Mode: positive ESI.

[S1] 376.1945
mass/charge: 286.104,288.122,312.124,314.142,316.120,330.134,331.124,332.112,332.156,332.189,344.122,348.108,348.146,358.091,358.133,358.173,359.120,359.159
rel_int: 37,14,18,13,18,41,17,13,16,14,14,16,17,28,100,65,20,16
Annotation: Unknown. Eluted at 167 s.

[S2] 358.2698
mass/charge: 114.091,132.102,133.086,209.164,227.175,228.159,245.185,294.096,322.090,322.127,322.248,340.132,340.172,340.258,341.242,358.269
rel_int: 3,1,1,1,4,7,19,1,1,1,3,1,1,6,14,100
ann: C6H12NO+ (piece *C(=O)CCCCCN),C6H14NO2+ (piece *NCCCCCC(=O)O),-,C12H21N2O+,C12H23N2O2+ (piece *C(=O)CCCCCNC(=O)CCCCCN),C12H22NO3+ (piece *CCCCCC(=O)NCCCCCC(=O)O),C12H25N2O3+ (piece *NCCCCCC(=O)NCCCCCC(=O)O),-,-,-,C18H32N3O2+ (2 H2O lost),-,-,C18H34N3O3+ (H2O lost),C18H33N2O4+ (NH3 lost),precursor
Annotation: [M+H]+ of C18H35N3O4, probably 6-[6-(6-aminohexanoylamino)hexanoylamino]hexanoic acid, NCCCCCC(=O)NCCCCCC(=O)NCCCCCC(=O)O. Eluted at 173 s.
Ranked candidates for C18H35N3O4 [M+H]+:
  6-[6-(6-aminohexanoylamino)hexanoylamino]hexanoic acid, NCCCCCC(=O)NCCCCCC(=O)NCCCCCC(=O)O (0.78)
  something else (0.22)

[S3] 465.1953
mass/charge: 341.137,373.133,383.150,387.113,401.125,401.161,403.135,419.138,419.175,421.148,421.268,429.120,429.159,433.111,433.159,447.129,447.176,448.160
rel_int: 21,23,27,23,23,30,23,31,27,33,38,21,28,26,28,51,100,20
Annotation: Not annotated. Eluted at 217 s.

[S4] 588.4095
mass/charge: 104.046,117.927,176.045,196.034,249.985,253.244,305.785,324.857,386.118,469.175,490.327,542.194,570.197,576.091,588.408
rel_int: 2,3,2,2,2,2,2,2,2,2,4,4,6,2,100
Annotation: Best ion formula, uncertain: C30H55N5NaO5+. This ion alone may not settle the call. Eluted at 263 s.

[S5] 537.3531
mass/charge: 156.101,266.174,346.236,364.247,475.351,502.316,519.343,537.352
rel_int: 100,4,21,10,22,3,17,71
ann: C8H14NO2+,-,C21H32NO3+,C21H34NO4+,C28H47N2O4+ (CH2O3 lost),-,-,precursor
Annotation: Best ion formula, uncertain: C29H49N2O7+. Eluted at 264 s.

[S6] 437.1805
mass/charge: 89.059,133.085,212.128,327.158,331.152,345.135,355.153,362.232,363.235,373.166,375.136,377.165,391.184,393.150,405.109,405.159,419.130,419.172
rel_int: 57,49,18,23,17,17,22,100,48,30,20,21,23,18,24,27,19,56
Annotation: Low-mass fragments fit 133.085 C6H13O3+, 89.059 C4H9O2+. Often a marker: 133.085 (polyethylene glycol unit), 89.059 (polyethylene glycol unit); isomers are possible. Eluted at 289 s.

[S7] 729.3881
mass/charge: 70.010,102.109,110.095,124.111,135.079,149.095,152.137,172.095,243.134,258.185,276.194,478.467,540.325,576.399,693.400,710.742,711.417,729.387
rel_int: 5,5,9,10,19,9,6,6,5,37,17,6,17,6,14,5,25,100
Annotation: Composition C31H62NaO17+; not identified further. This ion alone may not settle the call. Eluted at 301 s.

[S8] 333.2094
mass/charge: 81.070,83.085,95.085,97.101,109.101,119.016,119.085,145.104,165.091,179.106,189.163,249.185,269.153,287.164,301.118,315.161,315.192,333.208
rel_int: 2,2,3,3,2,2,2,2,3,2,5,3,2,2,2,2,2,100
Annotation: Low-mass fragments fit 119.085 C9H11+, 109.101 C8H13+, 97.101 C7H13+, 95.085 C7H11+, 83.085 C6H11+, 81.070 C6H9+. Formula candidates: C17H33O4S+ (72% of fragment height). Eluted at 302 s.

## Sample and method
Source given for the study: environmental samples
Instrument: LTQ Orbitrap Elite
Sample metadata: material: seawater or river water; latitude and longitude as deposited: 32.87 N, 117.26 W; method: LC-MS/MS positive mode, LTQ Orbitrap Elite; setting: pier ocean water; extract: PPL solid-phase extraction
Title: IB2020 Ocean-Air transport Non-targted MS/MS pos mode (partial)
